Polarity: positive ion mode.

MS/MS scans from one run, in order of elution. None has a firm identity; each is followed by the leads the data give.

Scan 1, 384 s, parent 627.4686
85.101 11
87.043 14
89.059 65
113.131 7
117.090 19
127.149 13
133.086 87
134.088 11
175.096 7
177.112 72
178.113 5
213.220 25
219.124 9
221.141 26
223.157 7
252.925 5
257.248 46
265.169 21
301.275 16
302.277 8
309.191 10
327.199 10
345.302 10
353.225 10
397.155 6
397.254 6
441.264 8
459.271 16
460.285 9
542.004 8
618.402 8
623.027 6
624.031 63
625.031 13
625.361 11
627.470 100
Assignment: Likely formula C32H66O11 ([M+H]+, ion C32H67O11+). Likely class: Organooxygen compounds. Estimated probability 0.83.
Assigned peaks: 627.470 precursor | 309.191 C14H29O7+ | 301.275 C18H37O3+ | 213.220 C14H29O+ | 177.112 C8H17O4+ | 175.096 C8H15O4+ | 133.086 C6H13O3+ | 117.090 C6H13O2+ | 113.131 C8H17+ | 89.059 C4H9O2+ | 87.043 C4H7O2+ | 85.101 C6H13+
Ranked candidates for C32H66O11 [M+H]+: CCCCCCCCCCCCOCCOCCOCCOCCOCCOCCOCCOCCOCCOCCO (0.45) | CC(C)CC(C)CC(CC(C)C)OCCOCCOCCOCCOCCOCCOCCOCCOCCOCCO (0.03) | none of these (0.52)

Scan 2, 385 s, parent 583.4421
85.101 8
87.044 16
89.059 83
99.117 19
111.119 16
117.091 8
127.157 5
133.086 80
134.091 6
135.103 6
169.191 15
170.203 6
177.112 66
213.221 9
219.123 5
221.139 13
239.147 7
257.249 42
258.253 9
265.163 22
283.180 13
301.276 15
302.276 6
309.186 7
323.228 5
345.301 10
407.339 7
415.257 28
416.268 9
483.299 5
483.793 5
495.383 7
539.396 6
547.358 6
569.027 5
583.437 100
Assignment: Tentatively Polidocanol, CCCCCCCCCCCCOCCOCCOCCOCCOCCOCCOCCOCCOCCO or a related isomer (C30H62O10, [M+H]+). A better scan would help confirm this. Estimated probability 0.54.
Assigned peaks: 583.437 precursor | 345.301 C20H41O4+ | 219.123 C10H19O5+ | 213.221 C14H29O+ | 177.112 C8H17O4+ | 133.086 C6H13O3+ | 117.091 C6H13O2+ | 99.117 C7H15+ | 89.059 C4H9O2+ | 87.044 C4H7O2+ | 85.101 C6H13+
Ranked candidates for C30H62O10 [M+H]+: Polidocanol, CCCCCCCCCCCCOCCOCCOCCOCCOCCOCCOCCOCCOCCO (0.54) | CCCCCCCCCCCCC(O)COCCOCCOCCOCCOCCOCCOCCOCCO (0.04) | none of these (0.42)

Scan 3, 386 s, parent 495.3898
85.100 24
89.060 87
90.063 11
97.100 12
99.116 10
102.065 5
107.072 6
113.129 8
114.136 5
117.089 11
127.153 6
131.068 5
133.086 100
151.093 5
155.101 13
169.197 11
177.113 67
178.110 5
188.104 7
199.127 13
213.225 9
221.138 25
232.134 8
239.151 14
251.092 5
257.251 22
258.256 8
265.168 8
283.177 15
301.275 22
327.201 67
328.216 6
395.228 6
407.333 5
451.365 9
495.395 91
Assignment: Small ions: 133.086 C6H13O3+, 99.116 C7H15+, 89.060 C4H9O2+.

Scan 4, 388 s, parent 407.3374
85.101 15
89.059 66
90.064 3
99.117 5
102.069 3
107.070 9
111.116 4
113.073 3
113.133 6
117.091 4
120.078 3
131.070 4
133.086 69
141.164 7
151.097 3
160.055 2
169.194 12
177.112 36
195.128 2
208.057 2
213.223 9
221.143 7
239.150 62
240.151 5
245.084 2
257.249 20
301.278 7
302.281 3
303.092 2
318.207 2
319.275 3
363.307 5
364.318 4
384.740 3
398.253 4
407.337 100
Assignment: Tentatively Laureth-5, CCCCCCCCCCCCOCCOCCOCCOCCOCCO or a related isomer (C22H46O6, [M+H]+). Likely class: Organooxygen compounds. Estimated probability 0.65.
Assigned peaks: 407.337 precursor | 169.194 C12H25+ | 151.097 C6H15O4+ | 141.164 C10H21+ | 131.070 C6H11O3+ | 117.091 C6H13O2+ | 113.133 C8H17+ | 111.116 C8H15+ | 107.070 C4H11O3+ | 99.117 C7H15+ | 85.101 C6H13+
Ranked candidates for C22H46O6 [M+H]+: Laureth-5, CCCCCCCCCCCCOCCOCCOCCOCCOCCO (0.65) | CCCCCCCCCC(C)COCCOCCOCCOCCOCCO (0.04) | CCCCCCCC(C)CCCOCCOCCOCCOCCOCCO (0.03) | CCCCCCCCC(C)CCOCCOCCOCCOCCOCCO (0.03) | CCCCCCC(C)CCCCOCCOCCOCCOCCOCCO (0.03) | none of these (0.22)

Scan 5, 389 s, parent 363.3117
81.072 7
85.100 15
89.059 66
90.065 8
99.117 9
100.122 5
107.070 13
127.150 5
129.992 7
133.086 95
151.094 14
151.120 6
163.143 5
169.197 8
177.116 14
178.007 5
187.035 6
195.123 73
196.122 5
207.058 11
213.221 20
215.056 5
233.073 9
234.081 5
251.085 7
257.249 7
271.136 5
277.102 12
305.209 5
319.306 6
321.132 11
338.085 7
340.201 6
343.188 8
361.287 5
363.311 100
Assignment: Tentatively 3,6,9,12-Tetraoxatetracosan-1-ol, CCCCCCCCCCCCOCCOCCOCCOCCO or a related isomer (C20H42O5, [M+H]+). A better scan would help confirm this. Estimated probability 0.54.
Assigned peaks: 363.311 precursor | 213.221 C14H29O+ | 195.123 C8H19O5+ | 107.070 C4H11O3+ | 99.117 C7H15+
Ranked candidates for C20H42O5 [M+H]+: 3,6,9,12-Tetraoxatetracosan-1-ol, CCCCCCCCCCCCOCCOCCOCCOCCO (0.34) | 2-[2-[2-[2-(2-methylundecoxy)ethoxy]ethoxy]ethoxy]ethanol, CCCCCCCCCC(C)COCCOCCOCCOCCO (0.03) | none of these (0.63)

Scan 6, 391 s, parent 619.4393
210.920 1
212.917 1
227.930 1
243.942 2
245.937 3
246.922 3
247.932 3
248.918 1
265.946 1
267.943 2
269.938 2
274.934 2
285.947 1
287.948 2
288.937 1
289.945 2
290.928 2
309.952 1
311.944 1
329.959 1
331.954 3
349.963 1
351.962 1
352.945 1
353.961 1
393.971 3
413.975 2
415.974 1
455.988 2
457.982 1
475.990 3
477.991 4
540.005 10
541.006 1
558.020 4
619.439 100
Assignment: Ion formula probably C31H64NaO10+. This ion alone may not settle the call.

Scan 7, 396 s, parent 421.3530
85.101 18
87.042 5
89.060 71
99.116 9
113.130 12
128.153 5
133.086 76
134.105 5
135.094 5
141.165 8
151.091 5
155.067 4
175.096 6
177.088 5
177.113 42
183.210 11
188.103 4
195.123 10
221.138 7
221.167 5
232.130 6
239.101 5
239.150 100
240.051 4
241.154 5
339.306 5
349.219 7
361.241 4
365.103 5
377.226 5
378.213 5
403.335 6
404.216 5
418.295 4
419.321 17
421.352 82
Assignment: Likely formula C23H48O6 ([M+H]+, ion C23H49O6+). A better scan would help confirm this. Estimated probability 0.78.
Assigned peaks: 421.352 precursor | 195.123 C8H19O5+ | 183.210 C13H27+ | 175.096 C8H15O4+ | 99.116 C7H15+ | 85.101 C6H13+
Ranked candidates for C23H48O6 [M+H]+: 2-[2-[2-[2-(2-tridecoxyethoxy)ethoxy]ethoxy]ethoxy]ethanol, CCCCCCCCCCCCCOCCOCCOCCOCCOCCO (0.34) | CCCCCCCOCCOCCOCCOCCOCCOCCCCCC (0.03) | CCCCCCCCOCCOCCOCCOCCOCCOCCCCC (0.03) | CCCCCCCCC(CCCC)OCCOCCOCCOCCOCCO (0.03) | none of these (0.57)

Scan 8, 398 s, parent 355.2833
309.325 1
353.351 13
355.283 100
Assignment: Ion formula probably C21H39O4+. A better scan would help confirm this.

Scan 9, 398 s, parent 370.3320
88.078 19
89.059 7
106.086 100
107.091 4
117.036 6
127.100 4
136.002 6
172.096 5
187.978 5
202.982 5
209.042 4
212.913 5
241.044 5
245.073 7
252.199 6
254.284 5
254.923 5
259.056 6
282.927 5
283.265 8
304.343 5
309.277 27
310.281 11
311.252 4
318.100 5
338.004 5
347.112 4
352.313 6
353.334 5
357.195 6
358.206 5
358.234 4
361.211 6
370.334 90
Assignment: Candidate ion formulas, none certain: C22H44NO3+ 0.60. The first would be C22H43NO3 as [M+H]+. Under C22H44NO3+: fragment formulas: 309.277 C20H37O2+, 254.284 C17H36N+, 172.096 C8H14NO3+, 106.086 C4H12NO2+. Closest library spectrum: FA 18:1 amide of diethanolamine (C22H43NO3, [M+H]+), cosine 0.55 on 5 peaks; too weak to name it.

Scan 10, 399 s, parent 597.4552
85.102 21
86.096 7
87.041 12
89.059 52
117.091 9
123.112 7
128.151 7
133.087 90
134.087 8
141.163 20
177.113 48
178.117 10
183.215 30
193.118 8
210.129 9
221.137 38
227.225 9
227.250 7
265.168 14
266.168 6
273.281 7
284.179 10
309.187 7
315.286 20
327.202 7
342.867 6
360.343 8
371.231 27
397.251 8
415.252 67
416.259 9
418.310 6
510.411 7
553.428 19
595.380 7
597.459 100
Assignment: Ion formula probably C31H65O10+. A better scan would help confirm this. Estimated probability 0.88.
Assigned peaks: 597.459 precursor | 553.428 C29H61O9+ (C2H4O lost) | 415.252 C18H39O10+ | 327.202 C14H31O8+ | 141.163 C10H21+ | 133.087 C6H13O3+ | 117.091 C6H13O2+ | 89.059 C4H9O2+
Ranked candidates for C31H64O10 [M+H]+: CCCCCCCCCCCCCOCCOCCOCCOCCOCCOCCOCCOCCOCCO (0.12) | CC(C)CCCCCCCCCCOCCOCCOCCOCCOCCOCCOCCOCCOCCO (0.04) | CCCCCCCC(CCCCC)OCCOCCOCCOCCOCCOCCOCCOCCOCCO (0.03) | none of these (0.81)

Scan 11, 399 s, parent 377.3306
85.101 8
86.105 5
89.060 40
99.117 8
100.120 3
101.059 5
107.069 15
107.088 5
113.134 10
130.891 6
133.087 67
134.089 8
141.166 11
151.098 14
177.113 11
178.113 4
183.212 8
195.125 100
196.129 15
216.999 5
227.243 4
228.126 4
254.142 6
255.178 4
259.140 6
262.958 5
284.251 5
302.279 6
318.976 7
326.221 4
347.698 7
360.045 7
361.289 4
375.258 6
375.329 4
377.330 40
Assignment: Small ions: 99.117 C7H15+, 85.101 C6H13+.

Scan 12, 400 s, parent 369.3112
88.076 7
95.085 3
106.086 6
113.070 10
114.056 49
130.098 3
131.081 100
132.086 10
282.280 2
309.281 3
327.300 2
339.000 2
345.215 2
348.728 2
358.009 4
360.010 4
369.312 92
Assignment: The ion is C21H41N2O3+. A better scan would help confirm this. Estimated probability 0.90.
Assigned peaks: 369.312 precursor | 131.081 C5H11N2O2+ | 106.086 C4H12NO2+ | 88.076 C4H10NO+
Ranked candidates for C21H40N2O3 [M+H]+: N-[3-(oxaldehydoylamino)propyl]hexadecanamide, CCCCCCCCCCCCCCCC(=O)NCCCNC(=O)C=O (0.15) | none of these (0.85)

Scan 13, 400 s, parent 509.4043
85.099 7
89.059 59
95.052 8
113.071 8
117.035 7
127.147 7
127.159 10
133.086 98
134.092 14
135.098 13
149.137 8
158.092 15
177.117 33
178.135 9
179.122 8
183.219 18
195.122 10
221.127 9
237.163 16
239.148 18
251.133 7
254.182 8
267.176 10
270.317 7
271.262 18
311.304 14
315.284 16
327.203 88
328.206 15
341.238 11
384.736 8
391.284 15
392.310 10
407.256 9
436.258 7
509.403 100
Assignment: Ion formula probably C27H57O8+.

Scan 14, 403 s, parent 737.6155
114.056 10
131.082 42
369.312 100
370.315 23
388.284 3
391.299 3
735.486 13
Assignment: Ion formula probably C42H81N4O6+. Estimated probability 0.87.
Assigned peaks: 369.312 C21H41N2O3+ | 131.082 C5H11N2O2+ | 114.056 C5H8NO2+

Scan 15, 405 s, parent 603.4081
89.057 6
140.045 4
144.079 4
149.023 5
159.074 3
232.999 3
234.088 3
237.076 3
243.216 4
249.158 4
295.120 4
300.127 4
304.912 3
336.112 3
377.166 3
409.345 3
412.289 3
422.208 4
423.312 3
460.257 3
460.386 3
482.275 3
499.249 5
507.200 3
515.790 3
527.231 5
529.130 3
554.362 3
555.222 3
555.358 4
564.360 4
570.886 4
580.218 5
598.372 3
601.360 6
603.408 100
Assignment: The ion is C30H60NaO10+. This ion alone may not settle the call.

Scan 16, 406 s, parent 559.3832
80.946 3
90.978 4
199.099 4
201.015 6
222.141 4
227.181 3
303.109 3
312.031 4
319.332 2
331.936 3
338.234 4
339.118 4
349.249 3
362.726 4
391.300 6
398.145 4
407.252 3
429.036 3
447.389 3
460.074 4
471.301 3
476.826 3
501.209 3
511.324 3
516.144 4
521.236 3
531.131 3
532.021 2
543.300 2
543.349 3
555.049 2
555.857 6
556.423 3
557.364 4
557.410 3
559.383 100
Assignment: Ion formula probably C28H56NaO9+. A better scan would help confirm this.
